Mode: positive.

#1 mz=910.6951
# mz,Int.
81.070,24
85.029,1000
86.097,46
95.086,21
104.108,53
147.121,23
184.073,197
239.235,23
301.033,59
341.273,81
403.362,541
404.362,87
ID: By mass alone: 104.108 C5H14NO+, 85.029 C4H5O2+.

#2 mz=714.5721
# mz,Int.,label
55.055,30,
57.034,78,C3H5O+
57.070,716,C4H9+
59.050,788,C3H7O+
69.070,44,C5H9+
71.086,1000,C5H11+
72.089,22,
83.086,37,
86.097,20,
97.102,49,C7H13+
101.097,25,
113.133,49,C8H17+
115.076,23,
117.091,150,C6H13O2+
184.072,84,
ID: C37H80NO11+; most likely C37H76O11 as [M+NH4]+. No structure assigned. Confidence 0.75.

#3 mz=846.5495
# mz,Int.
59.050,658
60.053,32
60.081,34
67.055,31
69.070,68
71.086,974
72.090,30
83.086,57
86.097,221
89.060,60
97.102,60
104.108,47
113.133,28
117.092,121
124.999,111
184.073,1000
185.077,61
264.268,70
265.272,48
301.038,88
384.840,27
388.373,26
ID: By mass alone: 117.092 C6H13O2+, 97.102 C7H13+, 89.060 C4H9O2+, 86.097 C5H12N+, 83.086 C6H11+, 71.086 C5H11+, 69.070 C5H9+.

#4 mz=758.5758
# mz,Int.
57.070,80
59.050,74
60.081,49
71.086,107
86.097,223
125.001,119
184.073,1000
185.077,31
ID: By mass alone: 86.097 C5H12N+, 71.086 C5H11+, 57.070 C4H9+.

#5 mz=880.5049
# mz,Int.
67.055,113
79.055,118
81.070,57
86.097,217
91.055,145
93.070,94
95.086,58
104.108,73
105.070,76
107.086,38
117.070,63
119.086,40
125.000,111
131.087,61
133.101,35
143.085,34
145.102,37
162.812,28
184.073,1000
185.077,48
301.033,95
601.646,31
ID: By mass alone: 117.070 C9H9+, 105.070 C8H9+, 104.108 C5H14NO+, 95.086 C7H11+, 93.070 C7H9+, 91.055 C7H7+, 86.097 C5H12N+, 81.070 C6H9+, 79.055 C6H7+, 67.055 C5H7+.

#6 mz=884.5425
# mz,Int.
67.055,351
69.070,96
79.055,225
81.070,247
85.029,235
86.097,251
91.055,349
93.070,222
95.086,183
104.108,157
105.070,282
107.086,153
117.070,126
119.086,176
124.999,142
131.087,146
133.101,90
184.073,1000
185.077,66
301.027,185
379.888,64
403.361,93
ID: By mass alone: 133.101 C10H13+, 119.086 C9H11+, 117.070 C9H9+, 107.086 C8H11+, 105.070 C8H9+, 104.108 C5H14NO+, 95.086 C7H11+, 93.070 C7H9+, 86.097 C5H12N+, 85.029 C4H5O2+, 81.070 C6H9+, 79.055 C6H7+, 69.070 C5H9+, 67.055 C5H7+. Often a marker: 104.108 (choline); isomers are possible.

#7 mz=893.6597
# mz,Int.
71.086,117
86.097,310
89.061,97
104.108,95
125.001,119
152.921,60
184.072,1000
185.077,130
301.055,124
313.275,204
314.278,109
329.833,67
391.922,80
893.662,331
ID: By mass alone: 104.108 C5H14NO+, 86.097 C5H12N+, 71.086 C5H11+.

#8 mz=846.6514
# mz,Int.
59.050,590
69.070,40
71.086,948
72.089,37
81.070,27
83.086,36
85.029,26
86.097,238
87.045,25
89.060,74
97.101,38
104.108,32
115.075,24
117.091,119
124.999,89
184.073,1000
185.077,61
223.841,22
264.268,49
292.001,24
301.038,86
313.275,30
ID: By mass alone: 117.091 C6H13O2+, 89.060 C4H9O2+, 86.097 C5H12N+, 71.086 C5H11+, 59.050 C3H7O+.

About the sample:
Organism listed for the study: Rattus norvegicus
Instrument: Thermo Q Exactive HF-X Orbitrap
This injection: method: positive ion mode, reversed phase HSS T3; material: Rat H9C2 cell line; chromatography: Reversed phase; ACQUITY UPLC HSS T3 (100 x 2.1mm,1.8um)
Data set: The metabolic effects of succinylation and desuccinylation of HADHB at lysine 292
